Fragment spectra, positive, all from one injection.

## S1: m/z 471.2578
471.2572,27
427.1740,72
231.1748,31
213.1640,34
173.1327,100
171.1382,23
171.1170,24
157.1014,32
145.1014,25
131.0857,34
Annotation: Tentative composition C24H39O9+. tR 5.5 min.
Fragment ions: 471.2572 precursor; 231.1748 C16H23O+; 213.1640 C16H21+; 173.1327 C13H17+; 171.1382 C10H19O2+; 171.1170 C13H15+; 157.1014 C12H13+; 145.1014 C11H13+; 131.0857 C10H11+

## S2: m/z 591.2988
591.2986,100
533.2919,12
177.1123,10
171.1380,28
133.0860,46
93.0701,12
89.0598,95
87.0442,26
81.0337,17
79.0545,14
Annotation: Tentative composition C26H48NaO13+. tR 5.4 min.
Fragment ions: 591.2986 precursor; 533.2919 C24H46NaO11+; 171.1380 C10H19O2+; 93.0701 C7H9+; 89.0598 C4H9O2+; 87.0442 C4H7O2+; 81.0337 C5H5O+; 79.0545 C6H7+

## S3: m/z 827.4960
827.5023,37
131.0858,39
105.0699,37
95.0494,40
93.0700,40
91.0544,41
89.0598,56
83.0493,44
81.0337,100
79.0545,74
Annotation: [M+Na]+ of C38H76O17; best candidate, uncertain: CCCCCCCC(=O)OCCOCCOCCOCCOCCOCCOCCOCCOCCOCCOCCOCCOCCOCCOCCO. Likely class: Fatty Acyls. Another ion of the same compound would help confirm this. tR 5.4 min.
Fragment ions: 827.5023 precursor; 131.0858 C10H11+; 105.0699 C8H9+; 95.0494 C6H7O+; 93.0700 C7H9+; 91.0544 C7H7+; 89.0598 C4H9O2+; 83.0493 C5H7O+; 81.0337 C5H5O+; 79.0545 C6H7+

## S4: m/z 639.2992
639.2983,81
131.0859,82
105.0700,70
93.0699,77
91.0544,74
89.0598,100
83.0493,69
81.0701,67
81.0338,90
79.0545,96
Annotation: Tentative composition C30H48NaO13+. Another ion of the same compound would help confirm this. tR 5.5 min.
Fragment ions: 639.2983 precursor; 131.0859 C10H11+; 105.0700 C8H9+; 93.0699 C7H9+; 91.0544 C7H7+; 89.0598 C4H9O2+; 83.0493 C5H7O+; 81.0701 C6H9+; 81.0338 C5H5O+; 79.0545 C6H7+

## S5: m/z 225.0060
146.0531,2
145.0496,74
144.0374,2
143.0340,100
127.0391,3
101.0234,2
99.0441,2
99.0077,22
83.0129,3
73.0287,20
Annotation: Tentative composition C6H9O7S+. tR 5.5 min.
Fragment ions: 145.0496 C6H9O4+; 143.0340 C6H7O4+; 99.0077 C4H3O3+; 73.0287 C3H5O2+

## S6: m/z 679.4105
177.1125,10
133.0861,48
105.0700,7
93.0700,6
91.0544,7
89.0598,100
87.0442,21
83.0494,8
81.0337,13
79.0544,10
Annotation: Likely formula C30H62O16 ([M+H]+, ion C30H63O16+). Likely class: Organooxygen compounds. tR 5.4 min.
Structure candidates for C30H62O16 [M+H]+, most likely first: HO-PEG15-OH, OCCOCCOCCOCCOCCOCCOCCOCCOCCOCCOCCOCCOCCOCCOCCO, p=0.30; something else, p=0.70
Fragment ions: 105.0700 C8H9+; 93.0700 C7H9+; 91.0544 C7H7+; 89.0598 C4H9O2+; 87.0442 C4H7O2+; 83.0494 C5H7O+; 81.0337 C5H5O+; 79.0544 C6H7+

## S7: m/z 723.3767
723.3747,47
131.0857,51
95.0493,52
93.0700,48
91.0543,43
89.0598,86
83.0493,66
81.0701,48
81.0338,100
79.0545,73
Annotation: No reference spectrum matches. Formula candidates: C34H59O16+ (100% of fragment height); C41H55O11+ (100% of fragment height). Fragments with one fitting formula: 131.0857 C10H11+, 95.0493 C6H7O+, 93.0700 C7H9+, 91.0543 C7H7+, 89.0598 C4H9O2+, 83.0493 C5H7O+, 81.0701 C6H9+, 81.0338 C5H5O+, 79.0545 C6H7+. tR 5.4 min.

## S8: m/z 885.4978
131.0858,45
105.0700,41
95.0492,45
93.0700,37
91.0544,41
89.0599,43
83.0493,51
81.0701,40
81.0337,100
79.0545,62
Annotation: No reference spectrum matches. No confident formula. Fragments with one fitting formula: 131.0858 C10H11+, 105.0700 C8H9+, 95.0492 C6H7O+, 93.0700 C7H9+, 91.0544 C7H7+, 89.0599 C4H9O2+, 83.0493 C5H7O+, 81.0701 C6H9+, 81.0337 C5H5O+, 79.0545 C6H7+. tR 5.4 min.

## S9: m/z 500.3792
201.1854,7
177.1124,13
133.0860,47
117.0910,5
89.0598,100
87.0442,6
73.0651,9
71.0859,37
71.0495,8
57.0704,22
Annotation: [M+NH4]+ of C24H50O9; a weak lead is CCCCCCCCOCCOCCOCCOCCOCCOCCOCCOCCO or something close to it. Likely class: Organooxygen compounds. tR 5.5 min.
Structure candidates for C24H50O9 [M+NH4]+, most likely first: CCCCCCCCOCCOCCOCCOCCOCCOCCOCCOCCO, p=0.41; something else, p=0.59
Fragment ions: 201.1854 C12H25O2+; 117.0910 C6H13O2+; 89.0598 C4H9O2+; 87.0442 C4H7O2+; 73.0651 C4H9O+; 71.0859 C5H11+; 71.0495 C4H7O+; 57.0704 C4H9+

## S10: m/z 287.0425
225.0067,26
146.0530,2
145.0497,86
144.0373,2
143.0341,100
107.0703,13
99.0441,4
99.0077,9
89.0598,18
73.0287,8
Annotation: Likely formula C8H14O9S ([M+H]+, ion C8H15O9S+). tR 5.5 min.
Structure candidates for C8H14O9S [M+H]+, most likely first: 4-[2-(2-hydroxyethoxy)ethoxy]-4-oxo-3-sulfobutanoic acid, O=C(O)CC(C(=O)OCCOCCO)S(=O)(=O)O, p=0.34; 4-[2-(2-hydroxyethoxy)ethoxy]-4-oxo-2-sulfobutanoic acid, O=C(CC(C(=O)O)S(=O)(=O)O)OCCOCCO, p=0.22; something else, p=0.44
Fragment ions: 225.0067 C6H9O7S+; 145.0497 C6H9O4+; 143.0341 C6H7O4+; 107.0703 C4H11O3+; 99.0077 C4H3O3+; 89.0598 C4H9O2+; 73.0287 C3H5O2+

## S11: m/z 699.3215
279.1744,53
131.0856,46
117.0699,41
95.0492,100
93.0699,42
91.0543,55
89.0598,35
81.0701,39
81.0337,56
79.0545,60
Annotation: Tentative composition C34H51O15+. This scan alone may not settle the call. tR 5.4 min.
Fragment ions: 279.1744 C20H23O+; 131.0856 C10H11+; 117.0699 C9H9+; 95.0492 C6H7O+; 93.0699 C7H9+; 91.0543 C7H7+; 89.0598 C4H9O2+; 81.0701 C6H9+; 81.0337 C5H5O+; 79.0545 C6H7+

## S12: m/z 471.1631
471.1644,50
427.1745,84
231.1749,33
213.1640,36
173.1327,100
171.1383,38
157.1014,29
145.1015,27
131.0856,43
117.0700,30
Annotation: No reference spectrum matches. Formula candidates: C18H32O12P+ (96% of fragment height); C25H27O9+ (96% of fragment height). Neutral losses: CO2 to 427.1745. Fragments with one fitting formula: 173.1327 C13H17+, 171.1383 C10H19O2+, 157.1014 C12H13+, 145.1015 C11H13+, 131.0856 C10H11+, 117.0700 C9H9+. tR 5.5 min.

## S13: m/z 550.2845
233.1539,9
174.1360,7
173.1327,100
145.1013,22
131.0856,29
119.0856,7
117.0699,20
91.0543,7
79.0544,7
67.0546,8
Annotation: Likely formula C25H40O12 ([M+NH4]+, ion C25H44NO12+). tR 5.4 min.
Fragment ions: 233.1539 C15H21O2+; 173.1327 C13H17+; 145.1013 C11H13+; 131.0856 C10H11+; 119.0856 C9H11+; 117.0699 C9H9+; 91.0543 C7H7+; 79.0544 C6H7+; 67.0546 C5H7+

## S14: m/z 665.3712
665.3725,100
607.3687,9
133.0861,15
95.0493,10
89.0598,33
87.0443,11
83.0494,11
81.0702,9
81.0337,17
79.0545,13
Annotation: Likely formula C30H58O14 ([M+Na]+, ion C30H58NaO14+). Another ion of the same compound would help confirm this. tR 5.4 min.
Fragment ions: 665.3725 precursor; 95.0493 C6H7O+; 89.0598 C4H9O2+; 87.0443 C4H7O2+; 83.0494 C5H7O+; 81.0702 C6H9+; 81.0337 C5H5O+; 79.0545 C6H7+

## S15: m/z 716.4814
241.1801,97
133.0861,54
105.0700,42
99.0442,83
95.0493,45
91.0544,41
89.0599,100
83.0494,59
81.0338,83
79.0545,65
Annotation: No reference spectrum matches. No confident formula. Fragments with one fitting formula: 105.0700 C8H9+, 99.0442 C5H7O2+, 95.0493 C6H7O+, 91.0544 C7H7+, 89.0599 C4H9O2+, 83.0494 C5H7O+, 81.0338 C5H5O+, 79.0545 C6H7+. tR 5.5 min.

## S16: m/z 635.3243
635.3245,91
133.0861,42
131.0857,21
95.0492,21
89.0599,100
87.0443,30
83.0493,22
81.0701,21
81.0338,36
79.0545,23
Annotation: Tentative composition C28H52NaO14+. tR 5.4 min.
Fragment ions: 635.3245 precursor; 131.0857 C10H11+; 95.0492 C6H7O+; 89.0599 C4H9O2+; 87.0443 C4H7O2+; 83.0493 C5H7O+; 81.0701 C6H9+; 81.0338 C5H5O+; 79.0545 C6H7+

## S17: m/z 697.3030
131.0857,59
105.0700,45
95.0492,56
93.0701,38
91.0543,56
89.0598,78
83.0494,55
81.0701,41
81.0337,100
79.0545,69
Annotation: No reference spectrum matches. Formula candidates: C29H49N2O17+ (100% of fragment height); C27H54O18P+ (100% of fragment height). If C29H49N2O17+: fragments: 131.0857 C10H11+, 105.0700 C8H9+, 95.0492 C6H7O+, 93.0701 C7H9+, 91.0543 C7H7+, 89.0598 C4H9O2+, 83.0494 C5H7O+, 81.0701 C6H9+, 81.0337 C5H5O+, 79.0545 C6H7+. tR 5.5 min.

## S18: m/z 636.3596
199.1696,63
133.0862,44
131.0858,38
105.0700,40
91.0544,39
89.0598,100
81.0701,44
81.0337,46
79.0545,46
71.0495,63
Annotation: Tentative composition C30H54NO13+. This spectrum alone may not be enough to confirm it. tR 5.5 min.
Fragment ions: 199.1696 C12H23O2+; 131.0858 C10H11+; 105.0700 C8H9+; 91.0544 C7H7+; 89.0598 C4H9O2+; 81.0701 C6H9+; 81.0337 C5H5O+; 79.0545 C6H7+; 71.0495 C4H7O+

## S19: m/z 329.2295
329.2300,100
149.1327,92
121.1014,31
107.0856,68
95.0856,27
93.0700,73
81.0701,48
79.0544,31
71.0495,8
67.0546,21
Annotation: Likely formula C16H34O5 ([M+Na]+, ion C16H34NaO5+). Another ion of the same compound would help confirm this. tR 5.5 min.
Fragment ions: 329.2300 precursor; 149.1327 C11H17+; 121.1014 C9H13+; 107.0856 C8H11+; 95.0856 C7H11+; 93.0700 C7H9+; 81.0701 C6H9+; 79.0544 C6H7+; 71.0495 C4H7O+; 67.0546 C5H7+

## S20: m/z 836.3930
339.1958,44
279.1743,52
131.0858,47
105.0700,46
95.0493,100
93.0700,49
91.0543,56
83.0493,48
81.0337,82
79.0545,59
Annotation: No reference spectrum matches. No confident formula. Fragments with one fitting formula: 131.0858 C10H11+, 105.0700 C8H9+, 95.0493 C6H7O+, 93.0700 C7H9+, 91.0543 C7H7+, 83.0493 C5H7O+, 81.0337 C5H5O+, 79.0545 C6H7+. tR 5.5 min.

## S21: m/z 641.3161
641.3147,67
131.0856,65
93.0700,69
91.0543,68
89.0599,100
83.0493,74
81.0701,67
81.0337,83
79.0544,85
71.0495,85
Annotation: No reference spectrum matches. Formula candidates: C32H49O13+ (96% of fragment height). The first would be C32H48O13 as [M+H]+. If C32H49O13+: peaks explained: 131.0856 C10H11+, 93.0700 C7H9+, 91.0543 C7H7+, 89.0599 C4H9O2+, 83.0493 C5H7O+, 81.0701 C6H9+, 81.0337 C5H5O+, 79.0544 C6H7+, 71.0495 C4H7O+. tR 5.5 min.

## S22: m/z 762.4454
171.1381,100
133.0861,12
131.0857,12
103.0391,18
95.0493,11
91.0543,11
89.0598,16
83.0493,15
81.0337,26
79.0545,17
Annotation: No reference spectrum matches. No confident formula. Fragments with one fitting formula: 171.1381 C10H19O2+, 131.0857 C10H11+, 103.0391 C4H7O3+, 95.0493 C6H7O+, 91.0543 C7H7+, 89.0598 C4H9O2+, 83.0493 C5H7O+, 81.0337 C5H5O+, 79.0545 C6H7+. tR 5.4 min.

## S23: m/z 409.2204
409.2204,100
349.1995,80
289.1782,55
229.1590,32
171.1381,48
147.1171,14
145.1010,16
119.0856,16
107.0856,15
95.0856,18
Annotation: Likely formula C20H34O7 ([M+Na]+, ion C20H34NaO7+). This scan alone may not settle the call. tR 5.5 min.
Fragment ions: 409.2204 precursor; 349.1995 C18H30NaO5+; 289.1782 C16H26NaO3+; 171.1381 C10H19O2+; 147.1171 C11H15+; 145.1010 C11H13+; 119.0856 C9H11+; 107.0856 C8H11+; 95.0856 C7H11+

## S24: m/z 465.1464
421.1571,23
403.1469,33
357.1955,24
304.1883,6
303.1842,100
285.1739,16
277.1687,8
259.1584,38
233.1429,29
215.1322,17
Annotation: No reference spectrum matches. No confident formula. Neutral losses: CO2 to 421.1571. tR 5.5 min.

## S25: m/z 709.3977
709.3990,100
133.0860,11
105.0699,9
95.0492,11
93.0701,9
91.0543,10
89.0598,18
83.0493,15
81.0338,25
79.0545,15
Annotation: Likely formula C32H62O15 ([M+Na]+, ion C32H62NaO15+). tR 5.4 min.
Structure candidates for C32H62O15 [M+Na]+, most likely first: CCCCCCCC(=O)OCCOCCOCCOCCOCCOCCOCCOCCOCCOCCOCCOCC(=O)O, p=0.18; CCCCC(CC)C(=O)OCCOCCOCCOCCOCCOCCOCCOCCOCCOCCOCCOCC(=O)O, p=0.15; something else, p=0.67
Fragment ions: 709.3990 precursor; 105.0699 C8H9+; 95.0492 C6H7O+; 93.0701 C7H9+; 91.0543 C7H7+; 89.0598 C4H9O2+; 83.0493 C5H7O+; 81.0338 C5H5O+; 79.0545 C6H7+

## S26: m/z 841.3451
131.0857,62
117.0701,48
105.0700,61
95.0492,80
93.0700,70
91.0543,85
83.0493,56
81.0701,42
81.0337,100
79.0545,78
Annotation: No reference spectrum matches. No confident formula. Fragments with one fitting formula: 131.0857 C10H11+, 117.0701 C9H9+, 105.0700 C8H9+, 95.0492 C6H7O+, 93.0700 C7H9+, 91.0543 C7H7+, 83.0493 C5H7O+, 81.0701 C6H9+, 81.0337 C5H5O+, 79.0545 C6H7+. tR 5.4 min.

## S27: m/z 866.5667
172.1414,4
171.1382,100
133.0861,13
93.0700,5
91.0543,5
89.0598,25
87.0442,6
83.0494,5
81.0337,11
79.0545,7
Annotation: [M+NH4]+ of C40H80O18; best candidate, uncertain: CCCCCCCC(=O)OCCOCCOCCOCCOCCOCCOCCOCCOCCOCCOCCOCCOCCOCCOCCOCCO. Likely class: Fatty Acyls. tR 5.4 min.
Structure candidates for C40H80O18 [M+NH4]+, most likely first: CCCCCCCC(=O)OCCOCCOCCOCCOCCOCCOCCOCCOCCOCCOCCOCCOCCOCCOCCOCCO, p=0.70; something else, p=0.30
Fragment ions: 171.1382 C10H19O2+; 93.0700 C7H9+; 91.0543 C7H7+; 89.0598 C4H9O2+; 87.0442 C4H7O2+; 83.0494 C5H7O+; 81.0337 C5H5O+; 79.0545 C6H7+

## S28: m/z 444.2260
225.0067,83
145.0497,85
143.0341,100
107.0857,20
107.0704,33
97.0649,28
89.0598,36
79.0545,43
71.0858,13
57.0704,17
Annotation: Likely formula C18H34O9S ([M+NH4]+, ion C18H38NO9S+). tR 5.5 min.
Fragment ions: 225.0067 C6H9O7S+; 145.0497 C6H9O4+; 143.0341 C6H7O4+; 107.0857 C8H11+; 107.0704 C4H11O3+; 97.0649 C6H9O+; 89.0598 C4H9O2+; 79.0545 C6H7+; 71.0858 C5H11+; 57.0704 C4H9+

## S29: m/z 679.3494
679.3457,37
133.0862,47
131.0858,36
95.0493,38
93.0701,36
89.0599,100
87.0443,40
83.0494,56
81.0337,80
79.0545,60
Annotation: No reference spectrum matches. Formula candidates: C27H55N2O17+ (100% of fragment height); C39H51O10+ (100% of fragment height). Fragments with one fitting formula: 131.0858 C10H11+, 95.0493 C6H7O+, 93.0701 C7H9+, 89.0599 C4H9O2+, 87.0443 C4H7O2+, 83.0494 C5H7O+, 81.0337 C5H5O+, 79.0545 C6H7+. tR 5.4 min.

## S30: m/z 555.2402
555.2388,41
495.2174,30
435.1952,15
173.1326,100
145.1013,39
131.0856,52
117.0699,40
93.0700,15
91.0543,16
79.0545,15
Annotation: Likely formula C25H40O12 ([M+Na]+, ion C25H40NaO12+). Another ion of the same compound would help confirm this. tR 5.4 min.
Fragment ions: 555.2388 precursor; 173.1326 C13H17+; 145.1013 C11H13+; 131.0856 C10H11+; 117.0699 C9H9+; 93.0700 C7H9+; 91.0543 C7H7+; 79.0545 C6H7+

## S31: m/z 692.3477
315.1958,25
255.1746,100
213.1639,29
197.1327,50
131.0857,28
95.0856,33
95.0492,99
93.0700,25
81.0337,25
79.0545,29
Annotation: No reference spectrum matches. Formula candidates: C32H54NO15+ (100% of fragment height). The first would be C32H50O15 as [M+NH4]+. If C32H54NO15+: main product ions: 315.1958 C20H27O3+, 255.1746 C18H23O+, 213.1639 C16H21+, 197.1327 C15H17+, 131.0857 C10H11+, 95.0856 C7H11+, 95.0492 C6H7O+, 93.0700 C7H9+, 81.0337 C5H5O+, 79.0545 C6H7+. tR 5.5 min.

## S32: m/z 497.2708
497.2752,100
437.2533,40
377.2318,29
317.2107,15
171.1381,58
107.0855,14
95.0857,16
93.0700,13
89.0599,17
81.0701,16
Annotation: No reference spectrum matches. No confident formula. Fragments with one fitting formula: 171.1381 C10H19O2+, 107.0855 C8H11+, 95.0857 C7H11+, 93.0700 C7H9+, 89.0599 C4H9O2+, 81.0701 C6H9+. tR 5.5 min.

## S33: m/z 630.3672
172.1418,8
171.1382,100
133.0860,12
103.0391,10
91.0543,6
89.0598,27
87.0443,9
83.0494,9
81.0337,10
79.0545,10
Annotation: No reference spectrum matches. No confident formula. Fragments with one fitting formula: 171.1382 C10H19O2+, 103.0391 C4H7O3+, 91.0543 C7H7+, 89.0598 C4H9O2+, 87.0443 C4H7O2+, 83.0494 C5H7O+, 81.0337 C5H5O+, 79.0545 C6H7+. tR 5.4 min.

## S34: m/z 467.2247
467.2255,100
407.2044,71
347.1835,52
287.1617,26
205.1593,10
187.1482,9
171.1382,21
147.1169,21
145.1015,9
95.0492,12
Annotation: Likely formula C22H36O9 ([M+Na]+, ion C22H36NaO9+). tR 5.5 min.
Fragment ions: 467.2255 precursor; 407.2044 C20H32NaO7+; 347.1835 C18H28NaO5+; 287.1617 C16H24NaO3+; 205.1593 C14H21O+; 187.1482 C14H19+; 171.1382 C10H19O2+; 147.1169 C11H15+; 145.1015 C11H13+; 95.0492 C6H7O+

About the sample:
MS platform: Q Exactive
Sample: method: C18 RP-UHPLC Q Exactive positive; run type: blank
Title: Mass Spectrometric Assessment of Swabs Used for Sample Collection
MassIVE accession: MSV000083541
